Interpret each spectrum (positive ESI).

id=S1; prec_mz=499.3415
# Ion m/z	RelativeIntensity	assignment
444.284	216
443.278	999	C27H39O5+
389.231	131	C23H33O5+
388.215	257
387.212	338	C23H31O5+
331.143	236
275.089	121	C15H15O5+
145.902	124
129.876	126
109.103	122
//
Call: Ion formula probably C31H47O5+. (p = 0.84). Retention 11.7 min.

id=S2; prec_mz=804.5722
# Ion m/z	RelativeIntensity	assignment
620.563	67	C39H74NO4+
619.558	79
617.528	64
606.555	220
605.548	184	C39H73O4+
339.292	85
189.129	60
186.077	86
185.077	82
184.074	999
//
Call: Likely formula C43H82NO10P ([M+H]+, ion C43H83NO10P+). Class: Glycerophospholipids. (p = 0.74). Retention 10.6 min.
Structure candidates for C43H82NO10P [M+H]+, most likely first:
CCCCCCCCC=CCCCCCCCC(=O)OC(COC(=O)CCCCCCCCCCCCCCCCC)COP(=O)(O)OCC(NC)C(=O)O: 0.05
PT(18:0/18:1(9Z)), CCCCCCCCC=CCCCCCCCC(=O)OC(COC(=O)CCCCCCCCCCCCCCCCC)COP(=O)(O)OC(C)C(N)C(=O)O: 0.03
other: 0.92

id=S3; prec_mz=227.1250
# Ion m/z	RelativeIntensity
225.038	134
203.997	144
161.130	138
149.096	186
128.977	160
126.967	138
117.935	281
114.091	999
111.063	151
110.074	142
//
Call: No annotation. Retention 3.4 min.

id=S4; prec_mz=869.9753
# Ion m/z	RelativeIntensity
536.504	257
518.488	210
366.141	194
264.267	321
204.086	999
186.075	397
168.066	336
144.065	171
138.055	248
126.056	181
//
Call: Small ions: 126.056 C6H8NO2+. Retention 8.9 min.

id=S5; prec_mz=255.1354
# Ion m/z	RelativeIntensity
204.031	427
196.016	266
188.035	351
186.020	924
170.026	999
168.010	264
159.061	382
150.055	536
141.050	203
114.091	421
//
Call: Probably not a sample metabolite as such: calcium adduct ion, CaC9H24N2O2Na+. (p = 0.59). Retention 1.2 min.

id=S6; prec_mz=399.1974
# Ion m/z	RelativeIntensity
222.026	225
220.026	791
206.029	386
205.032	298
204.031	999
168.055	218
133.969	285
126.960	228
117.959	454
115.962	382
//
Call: No annotation. Retention 3.4 min.

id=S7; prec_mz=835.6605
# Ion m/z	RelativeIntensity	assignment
835.660	194	precursor
778.610	314	C46H85NO6P+
776.601	199
654.615	185	C44H80NO2+
653.605	242
653.550	232
652.595	271
185.083	160
184.074	999
146.980	176
//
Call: Tentatively the lipid SM 44:4;O3 (C49H93N2O7P, [M+H-H2O]+). A better scan would help confirm this. (p = 0.56). Retention 11.0 min.

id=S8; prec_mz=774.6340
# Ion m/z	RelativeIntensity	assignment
774.631	54	precursor
719.455	65
633.570	54
604.541	54	C35H75NO4P+
386.276	56
385.271	106
339.289	259	C21H39O3+
338.305	56	C21H40NO2+
185.079	81
184.074	999
//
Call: Probably PC O-36:1, C44H88NO7P, as [M+H]+. (p = 0.83). Retention 11.5 min.

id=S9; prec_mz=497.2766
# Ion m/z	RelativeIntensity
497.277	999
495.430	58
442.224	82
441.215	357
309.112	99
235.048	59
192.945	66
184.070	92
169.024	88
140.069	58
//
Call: Ion formula probably C28H43NaO4P+. Another ion of the same compound would help confirm this. Retention 8.6 min.

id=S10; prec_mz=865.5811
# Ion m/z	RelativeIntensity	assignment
683.592	97
606.552	374
605.548	999	C39H73O4+
603.532	179	C39H71O4+
267.264	123
265.253	95	C18H33O+
207.998	99
184.069	305
121.099	103
109.101	115	C8H13+
//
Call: Likely formula C45H85O13P ([M+H]+, ion C45H86O13P+). (p = 0.72). Retention 10.0 min.

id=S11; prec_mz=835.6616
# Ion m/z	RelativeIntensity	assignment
835.661	342	precursor
777.592	236	C43H83N2NaO6P+
776.587	317	C44H84NNaO6P+
654.623	224
654.616	224
652.595	203
207.998	273
185.070	181
184.074	999
146.982	594
//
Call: Ion formula probably C47H93N2NaO6P+. A better scan would help confirm this. (p = 0.79). Retention 10.2 min.

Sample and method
Organism: Homo sapiens
MS platform: maXis
Sample metadata: method: organic extract, maXis; material: gastrointestinal mucosal biopsy or stool
Study: Human dataset
Tags: Human, Gastrointestinal tract
